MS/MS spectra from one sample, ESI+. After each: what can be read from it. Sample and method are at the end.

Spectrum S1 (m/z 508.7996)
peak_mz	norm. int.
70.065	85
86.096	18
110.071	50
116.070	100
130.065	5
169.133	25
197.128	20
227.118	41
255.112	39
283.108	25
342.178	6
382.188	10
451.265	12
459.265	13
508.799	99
By mass alone: 130.065 C9H8N+, 116.070 C5H10NO2+, 86.096 C5H12N+, 70.065 C4H8N+. Possible markers: 86.096 (leucine or isoleucine immonium), 70.065 (proline immonium). Retention 6.9 min.

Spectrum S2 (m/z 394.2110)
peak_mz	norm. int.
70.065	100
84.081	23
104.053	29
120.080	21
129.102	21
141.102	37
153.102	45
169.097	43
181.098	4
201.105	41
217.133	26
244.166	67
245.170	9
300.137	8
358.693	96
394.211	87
By mass alone: 120.080 C8H10N+, 84.081 C5H10N+, 70.065 C4H8N+. Possible markers: 120.080 (phenylalanine immonium), 84.081 (lysine or pipecolate immonium), 70.065 (proline immonium). Retention 4.2 min.

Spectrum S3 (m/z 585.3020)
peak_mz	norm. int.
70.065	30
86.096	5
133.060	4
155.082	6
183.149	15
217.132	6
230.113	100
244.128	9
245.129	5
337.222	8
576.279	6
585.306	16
By mass alone: 86.096 C5H12N+, 70.065 C4H8N+. Possible markers: 70.065 (proline immonium). Retention 6.0 min.

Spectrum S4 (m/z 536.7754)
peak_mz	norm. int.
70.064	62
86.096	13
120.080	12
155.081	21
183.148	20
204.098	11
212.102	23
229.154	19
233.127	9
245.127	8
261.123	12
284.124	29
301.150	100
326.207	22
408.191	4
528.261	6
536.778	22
By mass alone: 120.080 C8H10N+, 86.096 C5H12N+, 70.064 C4H8N+. Possible markers: 70.064 (proline immonium). Retention 6.0 min.

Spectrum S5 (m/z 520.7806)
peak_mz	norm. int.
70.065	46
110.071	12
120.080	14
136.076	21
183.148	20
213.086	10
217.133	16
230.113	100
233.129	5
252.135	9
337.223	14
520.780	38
By mass alone: 120.080 C8H10N+, 70.065 C4H8N+. Possible markers: 70.065 (proline immonium). Retention 6.4 min.

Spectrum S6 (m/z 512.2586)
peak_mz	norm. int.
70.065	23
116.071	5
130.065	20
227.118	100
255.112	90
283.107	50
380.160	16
By mass alone: 130.065 C9H8N+, 70.065 C4H8N+. Possible markers: 130.065 (indole methylene), 70.065 (proline immonium). Retention 6.9 min.

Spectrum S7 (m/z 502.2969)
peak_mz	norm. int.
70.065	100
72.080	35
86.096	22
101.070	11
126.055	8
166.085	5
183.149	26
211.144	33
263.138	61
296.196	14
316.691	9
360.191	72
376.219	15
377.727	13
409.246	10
By mass alone: 101.070 C4H9N2O+, 86.096 C5H12N+, 72.080 C4H10N+, 70.065 C4H8N+. Possible markers: 86.096 (leucine or isoleucine immonium), 70.065 (proline immonium). Retention 7.4 min.

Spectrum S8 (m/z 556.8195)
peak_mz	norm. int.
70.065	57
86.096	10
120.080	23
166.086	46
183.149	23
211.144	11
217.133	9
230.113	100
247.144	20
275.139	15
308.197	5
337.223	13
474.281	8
By mass alone: 86.096 C5H12N+, 70.065 C4H8N+. Possible markers: 70.065 (proline immonium). Retention 6.5 min.

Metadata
Organism: Burkholderia ambifaria
Instrument: impact II
Medium: LB
Strain: HI4274
Extract: solid-phase extraction
Time: 48 h
Treatment: untreated control
Study: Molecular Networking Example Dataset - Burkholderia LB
